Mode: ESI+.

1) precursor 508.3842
81.0336 ... 7% <C5H5O+>
89.0598 ... 7% <C4H9O2+>
111.0441 ... 10% <C6H7O2+>
115.0754 ... 5% <C6H11O2+>
129.0547 ... 5% <C6H9O3+>
155.0703 ... 36% <C8H11O3+>
173.0807 ... 6% <C8H13O4+>
187.0965 ... 100% <C9H15O4+>
305.1594 ... 13%
Annotation: [M+NH4]+ of C26H50O8; a weak lead is CCCCCCCCCCCCOCCOCCOCCOCCOC(=O)CCCCC(=O)O or something close to it. Likely class: Fatty Acyls. (p = 0.52). RT = 11.2 min

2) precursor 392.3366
85.1013 ... 17% <C6H13+>
89.0598 ... 100%
107.0703 ... 10% <C4H11O3+>
133.0859 ... 49%
151.0965 ... 8% <C6H15O4+>
177.1121 ... 12%
195.1227 ... 53% <C8H19O5+ (loss of C13H27N)>
243.2318 ... 4% <C15H31O2+ (loss of C6H15NO3)>
349.2951 ... 34% <C19H41O5+ (loss of C2H5N)>
Annotation: Tentative composition C21H46NO5+. (p = 0.51). RT = 10.7 min

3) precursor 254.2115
81.0700 ... 18% <C6H9+ (loss of C9H19NO2)>
83.0857 ... 15% <C6H11+ (loss of C9H17NO2)>
93.0700 ... 11% <C7H9+ (loss of C8H19NO2)>
95.0856 ... 34% <C7H11+ (loss of C8H17NO2)>
97.1012 ... 11% <C7H13+ (loss of C8H15NO2)>
107.0857 ... 9% <C8H11+ (loss of C7H17NO2)>
109.1013 ... 27% <C8H13+ (loss of C7H15NO2)>
121.1013 ... 14% <C9H13+ (loss of C6H15NO2)>
124.1124 ... 8% <C8H14N+ (loss of C7H14O2)>
135.1169 ... 18% <C10H15+ (loss of C5H13NO2)>
138.1278 ... 14% <C9H16N+ (loss of C6H12O2)>
141.0547 ... 21%
142.0581 ... 19%
152.1434 ... 18% <C10H18N+ (loss of C5H10O2)>
166.1592 ... 9% <C11H20N+ (loss of C4H8O2)>
180.1102 ... 11%
191.1794 ... 15% <C14H23+ (loss of CH5NO2)>
197.1172 ... 19%
198.1207 ... 55%
208.2062 ... 43% <C14H26N+ (loss of CH2O2)>
226.2166 ... 9% <C14H28NO+ (loss of CO)>
254.2114 ... 100% <C15H28NO2+ (precursor)>
Annotation: The ion is C15H28NO2+. (p = 0.90). RT = 10.0 min

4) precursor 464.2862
81.0704 ... 14% <C6H9+>
83.0857 ... 24% <C6H11+>
93.0702 ... 14% <C7H9+>
95.0856 ... 16% <C7H11+>
97.1013 ... 17% <C7H13+>
109.1012 ... 61% <C8H13+>
111.0804 ... 22% <C7H11O+>
119.0852 ... 13% <C9H11+>
125.0962 ... 33% <C8H13O+>
133.1014 ... 14% <C10H13+>
135.0799 ... 13% <C9H11O+>
139.0752 ... 14% <C8H11O2+>
173.1171 ... 16% <C9H17O3+>
189.1123 ... 26% <C9H17O4+>
203.1277 ... 19% <C10H19O4+>
227.1269 ... 14%
245.1389 ... 21% <C12H21O5+>
259.1541 ... 24% <C13H23O5+>
369.2064 ... 14%
383.2445 ... 100%
429.2506 ... 51%
447.2376 ... 17%
Annotation: The ion is C22H42NO9+. (p = 1.00). RT = 9.9 min

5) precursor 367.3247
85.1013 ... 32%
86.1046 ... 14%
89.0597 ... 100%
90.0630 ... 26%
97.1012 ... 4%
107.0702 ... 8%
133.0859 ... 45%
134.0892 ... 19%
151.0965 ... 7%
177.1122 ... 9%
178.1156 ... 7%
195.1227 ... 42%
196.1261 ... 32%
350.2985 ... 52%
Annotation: Likely formula C19H40O5 ([M+NH4]+, ion C19H44NO5+). The selected precursor is its M+1 isotope peak. (p = 0.71). RT = 10.5 min

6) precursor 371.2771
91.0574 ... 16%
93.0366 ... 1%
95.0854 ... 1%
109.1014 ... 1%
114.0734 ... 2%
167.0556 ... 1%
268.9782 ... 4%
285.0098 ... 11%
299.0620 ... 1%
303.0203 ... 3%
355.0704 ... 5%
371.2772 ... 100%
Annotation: The ion is C19H40NaO5+. Another ion of the same compound would help confirm this. RT = 10.9 min

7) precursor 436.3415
85.1013 ... 7% <C6H13+>
87.0441 ... 6% <C4H7O2+>
89.0598 ... 9%
95.0857 ... 4% <C7H11+>
99.0441 ... 27% <C5H7O2+>
115.0390 ... 26% <C5H7O3+>
119.0855 ... 9% <C9H11+>
133.0861 ... 4%
153.0911 ... 100% <C9H13O2+>
159.0653 ... 78% <C7H11O4+>
175.1481 ... 7% <C13H19+>
193.1583 ... 4% <C13H21O+>
209.1537 ... 53% <C13H21O2+>
228.1960 ... 16% <C13H26NO2+>
233.1017 ... 5%
Annotation: Tentative composition C26H46NO4+. (p = 0.65). RT = 11.0 min

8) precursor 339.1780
81.0701 ... 8% <C6H9+>
89.0599 ... 11% <C4H9O2+>
93.0701 ... 6% <C7H9+>
95.0856 ... 10% <C7H11+>
107.0494 ... 7% <C7H7O+>
107.0857 ... 9% <C8H11+>
109.1013 ... 15% <C8H13+>
119.0857 ... 6% <C9H11+>
123.0805 ... 7% <C8H11O+>
123.1170 ... 6% <C9H15+>
133.0859 ... 6% <C6H13O3+>
133.1014 ... 7% <C10H13+>
135.1170 ... 6% <C10H15+>
147.0804 ... 8% <C10H11O+ (loss of C6H17NaO5)>
173.1327 ... 6% <C13H17+ (loss of C3H11NaO6)>
195.1220 ... 6% <C8H19O5+ (loss of C8H9NaO)>
196.1265 ... 8%
205.1229 ... 6% <C13H17O2+ (loss of C3H11NaO4)>
279.1970 ... 16%
303.2317 ... 6%
321.2423 ... 11%
339.1786 ... 100% <C16H28NaO6+ (precursor)>
Annotation: Likely formula C16H28O6 ([M+Na]+, ion C16H28NaO6+). Likely class: Fatty Acyls. Another ion of the same compound would help confirm this. (p = 0.93). RT = 10.0 min

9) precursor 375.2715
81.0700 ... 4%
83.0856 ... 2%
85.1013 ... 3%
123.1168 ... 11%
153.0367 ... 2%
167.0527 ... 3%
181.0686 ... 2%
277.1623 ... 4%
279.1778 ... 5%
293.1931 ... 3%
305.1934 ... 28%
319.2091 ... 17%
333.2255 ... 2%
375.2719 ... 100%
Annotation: Precursor loses C4H8 to 319.2091. Small ions: 123.1168 C9H15+, 85.1013 C6H13+, 83.0856 C6H11+, 81.0700 C6H9+. Ranked ion formulas (unconfirmed): C24H39OS+ (score 0.49, explains 97%). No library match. RT = 10.1 min

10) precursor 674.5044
85.1014 ... 20% <C6H13+>
87.0441 ... 10% <C4H7O2+>
89.0598 ... 100% <C4H9O2+>
99.1169 ... 5% <C7H15+>
117.0910 ... 9% <C6H13O2+>
133.0860 ... 58% <C6H13O3+>
177.1121 ... 20% <C8H17O4+>
243.2320 ... 6% <C15H31O2+>
287.2578 ... 5% <C17H35O3+>
Annotation: [M+NH4]+ of C33H68O12; a weak lead is CCCCCCCCCCCOCCOCCOCCOCCOCCOCCOCCOCCOCCOCCOCCO or something close to it. Likely class: Organooxygen compounds. (p = 0.62). RT = 10.6 min.
Ranked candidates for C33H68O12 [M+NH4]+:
- CCCCCCCCCCCOCCOCCOCCOCCOCCOCCOCCOCCOCCOCCOCCO: 0.62
- other: 0.38

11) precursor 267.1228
98.9842 ... 49%
109.0648 ... 6% <C7H9O+ (loss of C7H10O4)>
111.0440 ... 11% <C6H7O2+ (loss of C8H12O3)>
113.0596 ... 6% <C6H9O2+ (loss of C8H10O3)>
115.0390 ... 4% <C5H7O3+ (loss of C9H12O2)>
137.0597 ... 16% <C8H9O2+ (loss of C6H10O3)>
137.0960 ... 7% <C9H13O+ (loss of C5H6O4)>
155.0468 ... 4%
155.0702 ... 48% <C8H11O3+ (loss of C6H8O2)>
165.1275 ... 8% <C11H17O+ (loss of C3H2O4)>
179.1066 ... 6% <C11H15O2+ (loss of C3H4O3)>
193.1223 ... 25% <C12H17O2+ (loss of C2H2O3)>
207.1016 ... 50% <C12H15O3+ (loss of C2H4O2)>
211.1329 ... 100% <C12H19O3+ (loss of C2O2)>
235.0965 ... 35% <C13H15O4+ (loss of CH4O)>
Annotation: Tentative composition C14H19O5+. (p = 0.75). RT = 10.3 min

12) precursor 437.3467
85.1013 ... 20% <C6H13+>
89.0598 ... 100% <C4H9O2+>
133.0859 ... 36% <C6H13O3+>
177.1123 ... 8% <C8H17O4+>
Annotation: [M+H]+ of C23H48O7; a weak lead is CCCCCCCCCCCOCCOCCOCCOCCOCCOCCO or something close to it. Likely class: Organooxygen compounds. (p = 0.58). RT = 10.6 min.
Ranked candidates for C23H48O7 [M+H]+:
- CCCCCCCCCCCOCCOCCOCCOCCOCCOCCO: 0.58
- other: 0.42

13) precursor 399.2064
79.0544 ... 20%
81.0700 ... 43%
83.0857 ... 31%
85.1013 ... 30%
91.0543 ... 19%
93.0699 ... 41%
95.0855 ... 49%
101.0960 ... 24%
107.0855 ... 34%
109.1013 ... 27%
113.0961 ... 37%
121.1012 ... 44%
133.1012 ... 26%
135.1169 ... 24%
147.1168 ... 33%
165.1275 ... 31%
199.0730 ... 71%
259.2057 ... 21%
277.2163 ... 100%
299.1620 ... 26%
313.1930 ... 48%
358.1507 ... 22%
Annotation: Small ions: 165.1275 C11H17O+, 147.1168 C11H15+, 135.1169 C10H15+, 133.1012 C10H13+, 121.1012 C9H13+, 113.0961 C7H13O+, 109.1013 C8H13+, 107.0855 C8H11+, 101.0960 C6H13O+, 95.0855 C7H11+, 93.0699 C7H9+, 91.0543 C7H7+, 85.1013 C6H13+, 83.0857 C6H11+, 81.0700 C6H9+, 79.0544 C6H7+. Often a marker: 91.0543 (benzyl or tropylium); isomers are possible. Ranked ion formulas (unconfirmed): C22H33NaO3P+ (score 0.14, explains 96%). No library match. RT = 10.5 min

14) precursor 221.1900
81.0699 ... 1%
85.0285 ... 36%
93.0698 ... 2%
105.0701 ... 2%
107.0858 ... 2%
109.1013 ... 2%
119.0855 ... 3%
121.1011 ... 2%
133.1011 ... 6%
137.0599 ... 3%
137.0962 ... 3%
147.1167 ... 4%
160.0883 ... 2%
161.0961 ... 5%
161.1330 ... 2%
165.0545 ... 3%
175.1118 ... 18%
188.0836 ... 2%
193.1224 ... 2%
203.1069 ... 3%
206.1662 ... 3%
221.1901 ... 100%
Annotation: Likely formula C15H24O ([M+H]+, ion C15H25O+). RT = 10.3 min

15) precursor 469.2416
81.0701 ... 63% <C6H9+>
93.0699 ... 73% <C7H9+>
95.0856 ... 85% <C7H11+>
105.0699 ... 74% <C8H9+>
107.0856 ... 87% <C8H11+>
109.0650 ... 53% <C7H9O+>
109.1013 ... 92% <C8H13+>
119.0858 ... 100% <C9H11+>
121.1014 ... 71% <C9H13+>
123.0807 ... 55% <C8H11O+>
133.1016 ... 71% <C10H13+>
135.0804 ... 65% <C9H11O+>
145.1013 ... 53% <C11H13+>
159.1168 ... 99% <C12H15+>
161.0962 ... 100% <C11H13O+>
163.0748 ... 77% <C10H11O2+>
171.1165 ... 88% <C13H15+>
173.0957 ... 74% <C12H13O+>
183.1168 ... 69% <C14H15+>
191.1069 ... 58% <C12H15O2+>
349.1805 ... 55%
451.2517 ... 71%
Annotation: Likely formula C22H38O9 ([M+Na]+, ion C22H38NaO9+). This scan alone may not settle the call. (p = 0.86). RT = 9.9 min

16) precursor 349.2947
81.0700 ... 13% <C6H9+>
83.0857 ... 13% <C6H11+>
85.0649 ... 8% <C5H9O+>
85.1013 ... 91% <C6H13+>
89.0598 ... 100%
93.0701 ... 8% <C7H9+>
95.0856 ... 15% <C7H11+>
97.1013 ... 7% <C7H13+>
105.0699 ... 7% <C8H9+>
107.0703 ... 8% <C4H11O3+>
109.1014 ... 10% <C8H13+>
113.0597 ... 11% <C6H9O2+>
119.0856 ... 7% <C9H11+>
121.1011 ... 8% <C9H13+>
127.0754 ... 8% <C7H11O2+>
133.0860 ... 38%
151.0965 ... 8% <C6H15O4+ (loss of C13H26O)>
195.1228 ... 32% <C8H19O5+ (loss of C11H22)>
268.1996 ... 10%
271.2060 ... 9%
277.2162 ... 8%
349.2976 ... 10% <C19H41O5+ (precursor)>
Annotation: [M+H]+ of C19H40O5; a weak lead is 2-[2-[2-(2-undecoxyethoxy)ethoxy]ethoxy]ethanol, CCCCCCCCCCCOCCOCCOCCOCCO or something close to it. Likely class: Organooxygen compounds. (p = 0.51). RT = 10.3 min.
Ranked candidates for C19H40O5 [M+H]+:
- 2-[2-[2-(2-undecoxyethoxy)ethoxy]ethoxy]ethanol, CCCCCCCCCCCOCCOCCOCCOCCO: 0.51
- 2-[2-[2-[2-(3-methyldecoxy)ethoxy]ethoxy]ethoxy]ethanol, CCCCCCCC(C)CCOCCOCCOCCOCCO: 0.05
- other: 0.44

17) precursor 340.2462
82.0653 ... 25% <C5H8N+>
83.0494 ... 6% <C5H7O+>
93.0699 ... 2% <C7H9+>
95.0854 ... 3% <C7H11+>
100.0757 ... 13% <C5H10NO+>
107.0855 ... 3% <C8H11+>
109.1013 ... 3% <C8H13+>
114.0911 ... 3% <C6H12NO+>
121.1010 ... 2% <C9H13+>
133.1008 ... 4% <C10H13+>
149.0236 ... 2%
163.1490 ... 2% <C12H19+ (loss of C5H16NNaO4)>
174.9521 ... 2%
209.1648 ... 3%
245.1525 ... 2%
277.1808 ... 2%
287.2007 ... 3%
305.2107 ... 3%
308.2207 ... 4% <C16H31NNaO3+ (loss of CH4O)>
322.2489 ... 8%
323.1860 ... 2%
340.2458 ... 100% <C17H35NNaO4+ (precursor)>
Annotation: Tentative composition C17H35NNaO4+. Another ion of the same compound would help confirm this. (p = 0.83). RT = 9.8 min

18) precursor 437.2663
81.0701 ... 34% <C6H9+>
93.0700 ... 28% <C7H9+>
95.0492 ... 22% <C6H7O+>
95.0854 ... 24% <C7H11+>
105.0700 ... 22% <C8H9+>
107.0855 ... 29% <C8H11+>
109.0649 ... 38% <C7H9O+>
119.0858 ... 26% <C9H11+>
121.1008 ... 23% <C9H13+>
123.0804 ... 35% <C8H11O+>
131.0856 ... 19% <C10H11+>
145.1015 ... 25% <C11H13+>
149.0961 ... 35% <C10H13O+>
159.1172 ... 20% <C12H15+>
161.0963 ... 21% <C11H13O+>
163.1114 ... 26% <C11H15O+>
210.1851 ... 51% <C13H24NO+>
273.1853 ... 52% <C18H25O2+ (loss of C5H12N2O4)>
291.1955 ... 100% <C18H27O3+ (loss of C5H10N2O3)>
347.2581 ... 51% <C22H35O3+ (loss of CH2N2O3)>
363.2161 ... 54% <C21H31O5+ (loss of C2H6N2O)>
401.1910 ... 25%
Annotation: Tentative composition C23H37N2O6+. Another ion of the same compound would help confirm this. (p = 0.57). RT = 9.9 min

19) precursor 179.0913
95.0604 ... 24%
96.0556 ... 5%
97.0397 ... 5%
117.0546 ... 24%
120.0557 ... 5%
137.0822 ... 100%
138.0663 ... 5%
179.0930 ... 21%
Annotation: Tentative composition C7H15O5+. This spectrum alone may not be enough to confirm it. RT = 11.0 min

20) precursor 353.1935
81.0701 ... 4% <C6H9+>
85.1014 ... 7% <C6H13+>
89.0599 ... 34% <C4H9O2+>
90.0630 ... 8%
95.0855 ... 7% <C7H11+>
107.0703 ... 4% <C4H11O3+>
107.0855 ... 6% <C8H11+>
109.1014 ... 9% <C8H13+>
119.0854 ... 4% <C9H11+>
121.1016 ... 5% <C9H13+>
123.0807 ... 3% <C8H11O+>
123.1169 ... 4% <C9H15+>
133.0859 ... 11% <C6H13O3+>
133.1012 ... 5% <C10H13+>
134.0894 ... 4%
149.1325 ... 4% <C11H17+>
173.0965 ... 4% <C12H13O+ (loss of C5H17NaO5)>
195.1229 ... 13% <C8H19O5+ (loss of C9H11NaO)>
196.1263 ... 11%
210.1857 ... 6%
336.2834 ... 7%
353.1932 ... 100% <C17H30NaO6+ (precursor)>
Annotation: [M+Na]+ of C17H30O6; a weak lead is 6-(5-hexoxy-5-oxopentanoyl)oxyhexanoic acid, CCCCCCOC(=O)CCCC(=O)OCCCCCC(=O)O or something close to it. Likely class: Fatty Acyls. Another ion of the same compound would help confirm this. (p = 0.51). RT = 10.3 min

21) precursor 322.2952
83.0857 ... 6% <C6H11+>
85.1013 ... 100% <C6H13+>
89.0598 ... 99%
99.1169 ... 9% <C7H15+>
107.0703 ... 7% <C4H11O3+>
133.0859 ... 25%
151.0965 ... 94% <C6H15O4+ (loss of C11H25N)>
278.1904 ... 6%
305.2687 ... 29% <C17H37O4+ (loss of NH3)>
Annotation: [M+NH4]+ of C17H36O4; a weak lead is 2-[2-(2-undecoxyethoxy)ethoxy]ethanol, CCCCCCCCCCCOCCOCCOCCO or something close to it. Likely class: Organooxygen compounds. (p = 0.69). RT = 10.4 min.
Ranked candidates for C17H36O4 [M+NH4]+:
- 2-[2-(2-undecoxyethoxy)ethoxy]ethanol, CCCCCCCCCCCOCCOCCOCCO: 0.69
- 2-[2-[2-(9-methyldecoxy)ethoxy]ethoxy]ethanol, CC(C)CCCCCCCCOCCOCCOCCO: 0.07
- other: 0.24

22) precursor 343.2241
79.0545 ... 6% <C6H7+>
81.0700 ... 13% <C6H9+>
93.0700 ... 8% <C7H9+>
95.0856 ... 19% <C7H11+>
97.1012 ... 6% <C7H13+>
107.0857 ... 7% <C8H11+>
109.1012 ... 14% <C8H13+>
111.0442 ... 9%
111.1170 ... 8% <C8H15+>
119.0855 ... 6% <C9H11+>
121.1013 ... 9% <C9H13+>
123.1169 ... 6% <C9H15+>
135.1170 ... 6% <C10H15+>
139.1118 ... 7% <C9H15O+>
145.1010 ... 6%
169.0861 ... 9%
223.2052 ... 10% <C15H27O+ (loss of C2H9KO3)>
251.2010 ... 8%
279.1959 ... 15%
283.2253 ... 6%
297.2067 ... 21%
343.2262 ... 100% <C17H36KO4+ (precursor)>
Annotation: Tentative composition C17H36KO4+. Another ion of the same compound would help confirm this. (p = 0.61). RT = 10.7 min

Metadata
Source given for the study: environmental samples
Acquired on: Q Exactive
Preparation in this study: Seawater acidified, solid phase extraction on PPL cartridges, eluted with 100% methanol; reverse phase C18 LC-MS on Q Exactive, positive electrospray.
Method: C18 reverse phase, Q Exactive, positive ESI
Extract: solid phase extraction (PPL), methanol
Material: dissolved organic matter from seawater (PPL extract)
Data set: Lab ETNP 2017 and 2018
MassIVE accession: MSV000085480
